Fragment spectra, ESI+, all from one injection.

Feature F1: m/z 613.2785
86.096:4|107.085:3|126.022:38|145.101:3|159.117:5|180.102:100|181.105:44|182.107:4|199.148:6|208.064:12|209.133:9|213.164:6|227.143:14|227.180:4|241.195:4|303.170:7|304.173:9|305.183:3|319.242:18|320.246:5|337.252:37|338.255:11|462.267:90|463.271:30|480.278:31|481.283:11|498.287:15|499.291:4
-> Tentatively 3-Sulfocholyltaurine, CC(CCC(=O)NCCS(=O)(=O)O)C1CCC2C3C(O)CC4CC(OS(=O)(=O)O)CCC4(C)C3CC(O)C12C or a related isomer (C26H45NO10S2, [M+NH4]+). Class: Steroids and steroid derivatives. Confidence 0.51. Retention 3.7 min.
Peak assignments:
  480.278 C22H42NO10+
  462.267 C22H40NO9+
  304.173 C18H26NOS+
  303.170 C17H23N2O3+
  227.143 C16H19O+
  213.164 C16H21+
  208.064 C7H14NO4S+
  199.148 C15H19+
  180.102 C10H14NO2+
  159.117 C12H15+
  126.022 C2H8NO3S+
Chance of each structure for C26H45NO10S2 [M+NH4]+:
  3-Sulfocholyltaurine, CC(CCC(=O)NCCS(=O)(=O)O)C1CCC2C3C(O)CC4CC(OS(=O)(=O)O)CCC4(C)C3CC(O)C12C: 0.13
  CC(CCC(=O)NCCS(=O)(=O)O)C1CCC2C3C(OS(=O)(=O)O)CC4CC(O)CCC4(C)C3CC(O)C12C: 0.06
  CC(CCC(=O)NCCS(=O)(=O)O)C1CCC2C3C(OS(=O)(=O)O)C(O)C4CC(O)CCC4(C)C3CCC12C: 0.04
  other: 0.77

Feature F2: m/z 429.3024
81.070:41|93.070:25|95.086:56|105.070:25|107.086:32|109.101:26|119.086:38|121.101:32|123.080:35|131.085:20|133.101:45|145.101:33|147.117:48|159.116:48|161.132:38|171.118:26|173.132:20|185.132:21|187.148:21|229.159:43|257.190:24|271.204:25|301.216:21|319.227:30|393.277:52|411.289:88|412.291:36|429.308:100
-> By mass alone: 173.132 C13H17+, 171.118 C13H15+, 161.132 C12H17+, 159.116 C12H15+, 147.117 C11H15+, 145.101 C11H13+, 133.101 C10H13+, 131.085 C10H11+, 121.101 C9H13+, 119.086 C9H11+, 109.101 C8H13+, 107.086 C8H11+, 105.070 C8H9+, 95.086 C7H11+, 93.070 C7H9+, 81.070 C6H9+. Retention 3.7 min.

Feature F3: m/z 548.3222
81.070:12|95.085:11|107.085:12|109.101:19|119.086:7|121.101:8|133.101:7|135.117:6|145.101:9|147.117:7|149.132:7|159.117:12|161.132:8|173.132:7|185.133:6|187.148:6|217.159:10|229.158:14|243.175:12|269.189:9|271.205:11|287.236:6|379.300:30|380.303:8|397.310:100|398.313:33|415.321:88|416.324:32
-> Ion C27H50NO8S+, likely [M+NH4]+ of C27H46O8S; structure open. Retention 3.7 min.

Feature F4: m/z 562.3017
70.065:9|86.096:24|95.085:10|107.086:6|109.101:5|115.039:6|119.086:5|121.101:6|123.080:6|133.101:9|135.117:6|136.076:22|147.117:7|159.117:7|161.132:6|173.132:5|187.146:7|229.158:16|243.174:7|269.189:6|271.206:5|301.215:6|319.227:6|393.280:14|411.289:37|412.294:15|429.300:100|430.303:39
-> The ion is C27H48NO9S+. Retention 3.7 min.

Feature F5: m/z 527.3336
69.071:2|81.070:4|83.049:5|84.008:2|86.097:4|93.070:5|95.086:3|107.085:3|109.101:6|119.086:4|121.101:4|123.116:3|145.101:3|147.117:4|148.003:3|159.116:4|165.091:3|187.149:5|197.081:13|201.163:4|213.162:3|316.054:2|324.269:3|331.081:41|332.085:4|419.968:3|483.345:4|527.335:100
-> Ion C30H48NaO6+, likely [M+Na]+ of C30H48O6; structure open. Retention 3.7 min.

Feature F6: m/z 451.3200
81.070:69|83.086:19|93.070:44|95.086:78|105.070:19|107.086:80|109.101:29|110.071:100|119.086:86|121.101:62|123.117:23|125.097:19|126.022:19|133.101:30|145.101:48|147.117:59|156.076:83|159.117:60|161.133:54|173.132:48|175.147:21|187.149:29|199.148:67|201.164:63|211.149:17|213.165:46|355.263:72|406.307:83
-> Best ion formula, uncertain: C30H43O3+. Confidence 0.73. Retention 3.7 min.
Peak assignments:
  355.263 C24H35O2+ (loss of C6H8O)
  213.165 C16H21+
  211.149 C16H19+
  201.164 C15H21+
  199.148 C15H19+
  187.149 C14H19+
  175.147 C13H19+
  173.132 C13H17+
  161.133 C12H17+
  159.117 C12H15+
  147.117 C11H15+
  145.101 C11H13+
  133.101 C10H13+
  125.097 C8H13O+
  123.117 C9H15+
  121.101 C9H13+
  119.086 C9H11+
  109.101 C8H13+
  107.086 C8H11+
  105.070 C8H9+
  95.086 C7H11+
  93.070 C7H9+
  83.086 C6H11+
  81.070 C6H9+

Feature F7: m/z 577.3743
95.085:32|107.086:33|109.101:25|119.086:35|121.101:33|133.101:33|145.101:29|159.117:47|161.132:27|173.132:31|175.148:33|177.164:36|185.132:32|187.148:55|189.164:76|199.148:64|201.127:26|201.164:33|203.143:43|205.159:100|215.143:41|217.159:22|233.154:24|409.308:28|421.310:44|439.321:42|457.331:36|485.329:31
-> Best ion formula, uncertain: C33H53O8+. Confidence 0.65. Retention 3.7 min.
Peak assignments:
  457.331 C29H45O4+
  439.321 C29H43O3+
  233.154 C15H21O2+
  217.159 C15H21O+
  215.143 C15H19O+
  205.159 C14H21O+
  203.143 C14H19O+
  201.164 C15H21+
  201.127 C14H17O+
  199.148 C15H19+
  189.164 C14H21+
  187.148 C14H19+
  185.132 C14H17+
  177.164 C13H21+
  175.148 C13H19+
  173.132 C13H17+
  161.132 C12H17+
  159.117 C12H15+
  145.101 C11H13+
  133.101 C10H13+
  121.101 C9H13+
  119.086 C9H11+
  109.101 C8H13+
  107.086 C8H11+
  95.085 C7H11+

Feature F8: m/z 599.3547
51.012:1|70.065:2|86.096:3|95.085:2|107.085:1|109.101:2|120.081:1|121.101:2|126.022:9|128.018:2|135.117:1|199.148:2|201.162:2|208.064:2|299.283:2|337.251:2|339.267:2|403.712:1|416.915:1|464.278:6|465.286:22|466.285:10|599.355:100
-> By mass alone: 135.117 C10H15+, 121.101 C9H13+, 120.081 C8H10N+, 109.101 C8H13+, 107.085 C8H11+, 95.085 C7H11+, 86.096 C5H12N+, 70.065 C4H8N+. Retention 3.7 min.

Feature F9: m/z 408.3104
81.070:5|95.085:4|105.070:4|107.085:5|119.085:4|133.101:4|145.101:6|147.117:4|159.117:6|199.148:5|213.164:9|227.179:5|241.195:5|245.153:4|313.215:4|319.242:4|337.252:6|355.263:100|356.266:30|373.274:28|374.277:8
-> Tentatively 7alpha-hydroxy-3-oxo-5beta-cholan-24-oate, CC(CCC(=O)O)C1CCC2C3C(O)CC4CC(=O)CCC4(C)C3CCC12C or a related isomer (C24H38O4, [M+NH4]+). Class: Steroids and steroid derivatives. Confidence 0.69. Retention 3.7 min.
Peak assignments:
  373.274 C24H37O3+ (loss of H2O + NH3)
  355.263 C24H35O2+ (loss of 2 H2O + NH3)
  337.252 C24H33O+ (loss of H9NO3)
  319.242 C24H31+ (loss of H11NO4)
  313.215 C21H29O2+ (loss of C3H13NO2)
  213.164 C16H21+
  199.148 C15H19+
  159.117 C12H15+
  145.101 C11H13+
  133.101 C10H13+
  119.085 C9H11+
  107.085 C8H11+
  81.070 C6H9+
Chance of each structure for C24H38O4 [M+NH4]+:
  Apocholic acid, CC(CCC(=O)O)C1CCC2=C3CCC4CC(O)CCC4(C)C3CC(O)C21C: 0.30
  7alpha-hydroxy-3-oxo-5beta-cholan-24-oate, CC(CCC(=O)O)C1CCC2C3C(O)CC4CC(=O)CCC4(C)C3CCC12C: 0.12
  other: 0.58

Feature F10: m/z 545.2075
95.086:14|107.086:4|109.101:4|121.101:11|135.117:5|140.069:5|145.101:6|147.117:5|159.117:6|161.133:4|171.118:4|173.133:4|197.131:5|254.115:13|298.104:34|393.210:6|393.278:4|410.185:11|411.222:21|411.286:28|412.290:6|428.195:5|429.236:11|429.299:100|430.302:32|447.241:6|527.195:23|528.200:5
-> By mass alone: 159.117 C12H15+, 147.117 C11H15+, 145.101 C11H13+, 135.117 C10H15+, 121.101 C9H13+, 95.086 C7H11+. Retention 3.7 min.

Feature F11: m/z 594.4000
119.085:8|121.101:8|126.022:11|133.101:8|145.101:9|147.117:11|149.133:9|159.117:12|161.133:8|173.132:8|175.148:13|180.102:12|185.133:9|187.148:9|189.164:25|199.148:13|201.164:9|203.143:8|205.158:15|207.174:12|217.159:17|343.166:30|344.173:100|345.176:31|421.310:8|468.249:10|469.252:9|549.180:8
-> The ion is C33H56NO8+. A better scan would help confirm this. Retention 3.8 min.

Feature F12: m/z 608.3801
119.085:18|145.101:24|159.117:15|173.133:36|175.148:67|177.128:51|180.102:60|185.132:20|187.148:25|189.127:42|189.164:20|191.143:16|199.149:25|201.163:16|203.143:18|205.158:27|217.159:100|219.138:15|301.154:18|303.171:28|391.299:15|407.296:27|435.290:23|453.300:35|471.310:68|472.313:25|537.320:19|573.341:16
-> By mass alone: 173.133 C13H17+, 159.117 C12H15+, 145.101 C11H13+, 119.085 C9H11+. Retention 3.8 min.

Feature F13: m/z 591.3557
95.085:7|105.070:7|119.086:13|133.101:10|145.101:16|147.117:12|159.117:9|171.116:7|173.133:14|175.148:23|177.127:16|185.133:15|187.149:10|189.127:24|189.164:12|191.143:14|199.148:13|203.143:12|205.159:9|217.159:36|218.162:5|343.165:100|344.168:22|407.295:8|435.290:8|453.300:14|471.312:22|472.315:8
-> By mass alone: 173.133 C13H17+, 171.116 C13H15+, 159.117 C12H15+, 147.117 C11H15+, 145.101 C11H13+, 133.101 C10H13+, 119.086 C9H11+, 105.070 C8H9+, 95.085 C7H11+. Ranked ion formulas (unconfirmed): C30H57O7P2+ (score 0.14, explains 100%). Retention 3.8 min.

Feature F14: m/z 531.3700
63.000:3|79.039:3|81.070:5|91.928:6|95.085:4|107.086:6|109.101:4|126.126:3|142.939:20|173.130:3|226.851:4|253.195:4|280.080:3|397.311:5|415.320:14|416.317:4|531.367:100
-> By mass alone: 109.101 C8H13+, 107.086 C8H11+, 95.085 C7H11+, 81.070 C6H9+, 79.039 C2H7O3+. Retention 3.8 min.

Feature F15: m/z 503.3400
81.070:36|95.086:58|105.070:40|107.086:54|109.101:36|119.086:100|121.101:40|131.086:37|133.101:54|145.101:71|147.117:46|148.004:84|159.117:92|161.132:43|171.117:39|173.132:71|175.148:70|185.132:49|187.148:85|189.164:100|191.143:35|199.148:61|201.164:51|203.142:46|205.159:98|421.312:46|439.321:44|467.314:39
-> By mass alone: 173.132 C13H17+, 171.117 C13H15+, 161.132 C12H17+, 159.117 C12H15+, 147.117 C11H15+, 145.101 C11H13+, 133.101 C10H13+, 131.086 C10H11+, 121.101 C9H13+, 119.086 C9H11+, 109.101 C8H13+, 107.086 C8H11+, 105.070 C8H9+, 95.086 C7H11+, 81.070 C6H9+. Retention 3.8 min.

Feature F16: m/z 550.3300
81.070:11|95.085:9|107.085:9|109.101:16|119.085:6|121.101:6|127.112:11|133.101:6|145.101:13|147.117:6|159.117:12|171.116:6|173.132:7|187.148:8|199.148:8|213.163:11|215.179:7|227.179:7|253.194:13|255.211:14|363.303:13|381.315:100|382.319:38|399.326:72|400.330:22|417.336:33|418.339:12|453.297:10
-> By mass alone: 173.132 C13H17+, 171.116 C13H15+, 159.117 C12H15+, 147.117 C11H15+, 145.101 C11H13+, 133.101 C10H13+, 127.112 C8H15O+, 121.101 C9H13+, 119.085 C9H11+, 109.101 C8H13+, 107.085 C8H11+, 95.085 C7H11+, 81.070 C6H9+. Ranked ion formulas (unconfirmed): C29H48N3O5S+ (score 0.09, explains 100%). Retention 3.8 min.

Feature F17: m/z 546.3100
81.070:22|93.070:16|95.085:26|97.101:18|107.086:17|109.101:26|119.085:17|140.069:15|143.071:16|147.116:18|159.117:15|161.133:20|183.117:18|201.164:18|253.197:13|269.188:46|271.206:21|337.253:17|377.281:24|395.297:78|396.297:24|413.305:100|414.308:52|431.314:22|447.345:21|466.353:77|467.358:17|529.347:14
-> Best ion formula, uncertain: C27H48NO8S+. A better scan would help confirm this. Confidence 0.76. Retention 3.8 min.
Peak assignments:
  466.353 C27H48NO5+ (loss of SO3)
  395.297 C24H43O2S+
  337.253 C24H33O+
  271.206 C19H27O+
  253.197 C16H29S+
  201.164 C15H21+
  183.117 C14H15+
  161.133 C12H17+
  159.117 C12H15+
  147.116 C11H15+
  143.071 C7H11O3+
  119.085 C9H11+
  109.101 C8H13+
  107.086 C8H11+
  97.101 C7H13+
  95.085 C7H11+
  93.070 C7H9+
  81.070 C6H9+

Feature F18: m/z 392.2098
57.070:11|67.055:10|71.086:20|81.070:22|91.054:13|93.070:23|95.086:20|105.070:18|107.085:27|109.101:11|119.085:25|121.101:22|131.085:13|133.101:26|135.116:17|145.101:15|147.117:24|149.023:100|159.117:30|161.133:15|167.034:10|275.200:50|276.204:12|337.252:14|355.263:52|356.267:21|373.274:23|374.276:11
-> Best ion formula, uncertain: C18H34NO6S+. Confidence 0.74. Retention 3.8 min.
Peak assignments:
  167.034 C8H7O4+
  161.133 C12H17+
  159.117 C12H15+
  149.023 C8H5O3+
  147.117 C11H15+
  145.101 C11H13+
  135.116 C10H15+
  133.101 C10H13+
  131.085 C10H11+
  121.101 C9H13+
  119.085 C9H11+
  109.101 C8H13+
  107.085 C8H11+
  105.070 C8H9+
  95.086 C7H11+
  93.070 C7H9+
  91.054 C7H7+
  81.070 C6H9+
  71.086 C5H11+
  67.055 C5H7+
  57.070 C4H9+

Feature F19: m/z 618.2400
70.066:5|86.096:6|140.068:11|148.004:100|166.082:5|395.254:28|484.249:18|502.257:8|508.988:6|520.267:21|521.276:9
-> Tentatively 3-Sulfocholyltaurine, CC(CCC(=O)NCCS(=O)(=O)O)C1CCC2C3C(O)CC4CC(OS(=O)(=O)O)CCC4(C)C3CC(O)C12C or a related isomer (C26H45NO10S2, [M+Na]+). Class: Steroids and steroid derivatives. Confidence 0.51. Retention 3.8 min.
Peak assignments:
  521.276 C25H45O9S+ (loss of CNNaOS)
  140.068 C5H11NNaO2+
  86.096 C5H12N+
  70.066 C4H8N+
Chance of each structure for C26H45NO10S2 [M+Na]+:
  3-Sulfocholyltaurine, CC(CCC(=O)NCCS(=O)(=O)O)C1CCC2C3C(O)CC4CC(OS(=O)(=O)O)CCC4(C)C3CC(O)C12C: 0.14
  CC(CCC(=O)NCCS(=O)(=O)O)C1CCC2C3C(OS(=O)(=O)O)CC4CC(O)CCC4(C)C3CC(O)C12C: 0.09
  CC(CCC(=O)NCCS(=O)(=O)O)C1CCC2C3C(OS(=O)(=O)O)C(O)C4CC(O)CCC4(C)C3CCC12C: 0.07
  other: 0.70

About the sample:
Species: Mus musculus
Mass spectrometer: Q Exactive
Preparation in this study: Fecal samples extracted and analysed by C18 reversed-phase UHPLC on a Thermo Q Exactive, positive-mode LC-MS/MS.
Material: feces
Method: C18 RP UHPLC, Q Exactive, positive mode
Latitude and longitude as deposited: 42.06 N, 87.67 W
Strain: C57BL/6N
Medium: high-fat diet
Time: before sleep disruption
Treatment: control (no sleep disruption)
Data set: ONR MouseStudy
Repository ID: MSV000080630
